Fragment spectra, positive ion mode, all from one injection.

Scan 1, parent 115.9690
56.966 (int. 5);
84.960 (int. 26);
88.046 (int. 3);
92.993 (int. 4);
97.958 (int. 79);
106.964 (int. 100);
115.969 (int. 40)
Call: Likely inorganic or metal-containing ion. Confidence 0.80. Retention time: 13 s.

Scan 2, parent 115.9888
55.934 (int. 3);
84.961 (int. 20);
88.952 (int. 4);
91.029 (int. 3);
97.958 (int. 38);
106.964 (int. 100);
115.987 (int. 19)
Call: Likely inorganic or metal-containing ion. Confidence 0.80. Retention time: 58 s.

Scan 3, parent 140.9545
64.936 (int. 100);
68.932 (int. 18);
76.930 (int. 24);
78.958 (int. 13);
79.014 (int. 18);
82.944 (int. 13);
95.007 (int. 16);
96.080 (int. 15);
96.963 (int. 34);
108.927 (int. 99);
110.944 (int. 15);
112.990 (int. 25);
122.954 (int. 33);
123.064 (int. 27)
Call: Neutral losses: CH2O to 110.944, CH4O to 108.927, CO2 to 96.963. No formula scored well. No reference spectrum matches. Retention time: 62 s.

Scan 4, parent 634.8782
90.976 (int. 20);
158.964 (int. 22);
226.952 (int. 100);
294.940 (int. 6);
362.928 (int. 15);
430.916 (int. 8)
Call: Likely inorganic or metal-containing ion. Confidence 0.80. Retention time: 66 s.

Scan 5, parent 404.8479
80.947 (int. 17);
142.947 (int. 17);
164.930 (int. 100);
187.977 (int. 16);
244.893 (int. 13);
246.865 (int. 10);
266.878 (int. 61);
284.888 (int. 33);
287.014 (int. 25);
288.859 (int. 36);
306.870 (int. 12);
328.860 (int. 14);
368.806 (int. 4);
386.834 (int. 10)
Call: Likely inorganic or metal-containing ion. Confidence 0.80. Retention time: 85 s.

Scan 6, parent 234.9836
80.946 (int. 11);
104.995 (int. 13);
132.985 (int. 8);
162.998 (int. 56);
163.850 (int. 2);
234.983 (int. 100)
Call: Ranked ion formulas (unconfirmed): C6H7N2O4S2+, score 0.39. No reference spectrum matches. Retention time: 97 s.

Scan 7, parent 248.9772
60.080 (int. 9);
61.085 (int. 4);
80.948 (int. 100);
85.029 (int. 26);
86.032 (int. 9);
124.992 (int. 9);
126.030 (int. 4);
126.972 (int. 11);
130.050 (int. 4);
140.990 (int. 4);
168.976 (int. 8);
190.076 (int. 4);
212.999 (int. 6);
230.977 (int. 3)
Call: No formula scored well. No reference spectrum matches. Retention time: 145 s.

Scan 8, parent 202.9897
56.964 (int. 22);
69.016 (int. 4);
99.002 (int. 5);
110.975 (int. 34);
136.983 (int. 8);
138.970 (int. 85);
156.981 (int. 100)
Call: Likely inorganic or metal-containing ion. Confidence 0.80. Retention time: 165 s.

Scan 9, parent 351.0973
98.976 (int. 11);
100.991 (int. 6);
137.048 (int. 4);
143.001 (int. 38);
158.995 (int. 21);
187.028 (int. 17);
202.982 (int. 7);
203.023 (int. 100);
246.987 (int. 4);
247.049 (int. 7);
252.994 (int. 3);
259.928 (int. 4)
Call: Ranked ion formulas (unconfirmed): C11H19N4O7S+, score 0.09; C12H20N2O8P+, score 0.08. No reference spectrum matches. Retention time: 173 s.

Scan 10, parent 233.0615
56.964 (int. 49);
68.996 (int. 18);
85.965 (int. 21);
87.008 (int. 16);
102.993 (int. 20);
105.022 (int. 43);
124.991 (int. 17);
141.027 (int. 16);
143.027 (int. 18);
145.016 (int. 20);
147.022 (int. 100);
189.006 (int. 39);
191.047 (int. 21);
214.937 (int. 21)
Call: No formula scored well. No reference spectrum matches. Retention time: 174 s.

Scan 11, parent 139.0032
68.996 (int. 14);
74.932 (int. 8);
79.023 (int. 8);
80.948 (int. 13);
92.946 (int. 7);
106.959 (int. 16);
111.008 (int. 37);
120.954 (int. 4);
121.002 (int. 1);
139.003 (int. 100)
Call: Tentative composition C6H3O4+. Retention time: 192 s.

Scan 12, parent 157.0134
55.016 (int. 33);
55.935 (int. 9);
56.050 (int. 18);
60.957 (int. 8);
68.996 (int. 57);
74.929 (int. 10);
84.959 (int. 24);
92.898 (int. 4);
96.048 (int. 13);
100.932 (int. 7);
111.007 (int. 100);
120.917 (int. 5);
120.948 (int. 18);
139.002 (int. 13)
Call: Tentative composition C6H5O5+. Another ion of the same compound would help confirm this. Confidence 0.69. Retention time: 195 s.
Fragment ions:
- 55.016 C3H3O+ (loss of C3H2O4)
- 68.996 C3HO2+ (loss of C3H4O3)
- 111.007 C5H3O3+ (loss of CH2O2)

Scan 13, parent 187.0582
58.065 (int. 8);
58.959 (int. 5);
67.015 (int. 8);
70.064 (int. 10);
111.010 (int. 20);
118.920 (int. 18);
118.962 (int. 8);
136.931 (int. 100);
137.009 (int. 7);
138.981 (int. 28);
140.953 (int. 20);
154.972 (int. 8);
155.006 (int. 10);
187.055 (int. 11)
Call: No formula scored well. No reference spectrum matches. Retention time: 218 s.

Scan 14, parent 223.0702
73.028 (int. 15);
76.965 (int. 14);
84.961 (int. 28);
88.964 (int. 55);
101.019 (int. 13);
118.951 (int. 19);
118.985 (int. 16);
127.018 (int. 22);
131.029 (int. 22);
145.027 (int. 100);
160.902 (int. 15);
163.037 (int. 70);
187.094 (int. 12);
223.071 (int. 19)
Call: Neutral losses: HCl to 187.094. No formula scored well. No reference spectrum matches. Retention time: 226 s.

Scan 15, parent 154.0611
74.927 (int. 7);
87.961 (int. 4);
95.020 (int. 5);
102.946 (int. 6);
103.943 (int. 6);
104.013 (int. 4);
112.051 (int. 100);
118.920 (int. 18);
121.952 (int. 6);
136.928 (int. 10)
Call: C6H8N3O2+; most likely C6H7N3O2 as [M+H]+. No structure assigned. Confidence 0.79. Retention time: 276 s.
Fragment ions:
- 112.051 C4H6N3O+ (loss of C2H2O)

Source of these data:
Sample origin: Mus musculus
Mass spectrometer: 6545 Q-TOF LC/MS
Health: ARDS model
Material: bronchoalveolar lavage fluid
Latitude and longitude as deposited: 40.00 N, 83.02 W
Treatment: LPS ARDS plus IL4 engineered EVs
Extract: chloroform-methanol-water (1:3:1)
Project: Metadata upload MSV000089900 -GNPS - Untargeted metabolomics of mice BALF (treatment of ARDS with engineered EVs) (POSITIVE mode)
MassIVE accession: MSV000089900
